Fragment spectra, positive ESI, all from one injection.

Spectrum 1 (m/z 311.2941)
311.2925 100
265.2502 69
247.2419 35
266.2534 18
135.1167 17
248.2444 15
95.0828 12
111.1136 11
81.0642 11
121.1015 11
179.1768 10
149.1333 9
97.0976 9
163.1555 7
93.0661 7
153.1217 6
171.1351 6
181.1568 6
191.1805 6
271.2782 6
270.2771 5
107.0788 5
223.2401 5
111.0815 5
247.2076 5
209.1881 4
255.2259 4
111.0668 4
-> Likely formula C20H38O2 ([M+H]+, ion C20H39O2+). Class: Fatty Acyls. Confidence 0.75. RT = 624 s.
Assigned peaks: 111.0815: C7H11O+ | 121.1015: C9H13+ (loss of C11H26O2) | 135.1167: C10H15+ (loss of C10H24O2) | 149.1333: C11H17+ (loss of C9H22O2) | 181.1568: C12H21O+ (loss of C8H18O) | 209.1881: C14H25O+ (loss of C6H14O) | 223.2401: C16H31+ (loss of C4H8O2) | 247.2419: C18H31+ (loss of C2H8O2) | 265.2502: C18H33O+ (loss of C2H6O) | 311.2925: precursor

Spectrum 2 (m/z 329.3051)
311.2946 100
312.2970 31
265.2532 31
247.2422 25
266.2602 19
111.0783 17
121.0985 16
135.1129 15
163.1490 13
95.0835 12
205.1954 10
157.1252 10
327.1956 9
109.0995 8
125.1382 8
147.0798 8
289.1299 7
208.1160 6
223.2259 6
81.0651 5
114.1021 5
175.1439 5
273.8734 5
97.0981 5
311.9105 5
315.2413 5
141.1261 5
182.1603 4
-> Composition C20H41O3+; not identified further. A better scan would help confirm this. Confidence 0.95. RT = 623 s.
Assigned peaks: 109.0995: C8H13+ | 141.1261: C9H17O+ (loss of C11H24O2) | 163.1490: C12H19+ (loss of C8H22O3) | 247.2422: C18H31+ (loss of C2H10O3) | 265.2532: C18H33O+ (loss of C2H8O2) | 311.2946: C20H39O2+ (loss of H2O)
Structure candidates for C20H40O3 [M+H]+, most likely first: Glycol stearate, CCCCCCCCCCCCCCCCCC(=O)OCCO 0.20 | omega-hydroxy-3,7,11,15-tetramethyl-hexadecanoate, CC(CO)CCCC(C)CCCC(C)CCCC(C)CC(=O)O 0.07 | 3-hydroxyeicosanoate, CCCCCCCCCCCCCCCCCC(O)CC(=O)O 0.04 | none of these 0.69

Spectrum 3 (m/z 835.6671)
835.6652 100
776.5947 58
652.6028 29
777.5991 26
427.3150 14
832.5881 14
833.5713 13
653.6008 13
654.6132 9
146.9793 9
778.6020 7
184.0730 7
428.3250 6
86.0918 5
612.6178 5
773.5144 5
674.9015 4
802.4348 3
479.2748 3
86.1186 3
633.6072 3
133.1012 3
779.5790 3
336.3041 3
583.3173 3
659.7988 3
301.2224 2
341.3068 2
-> Probably SM 42:2;O2, C47H93N2O6P, as [M+Na]+. Confidence 0.75. RT = 620 s.
Assigned peaks: 133.1012: C10H13+ | 301.2224: C17H30N2NaO+ | 776.5947: C44H84NNaO6P+ (loss of C3H9N) | 835.6652: precursor

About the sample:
Organism: Mus musculus
Acquired on: maXis
Preparation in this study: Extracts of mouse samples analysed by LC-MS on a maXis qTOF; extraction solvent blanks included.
Sample: model: MUP-uPA; genotype: Iga knockout
Study: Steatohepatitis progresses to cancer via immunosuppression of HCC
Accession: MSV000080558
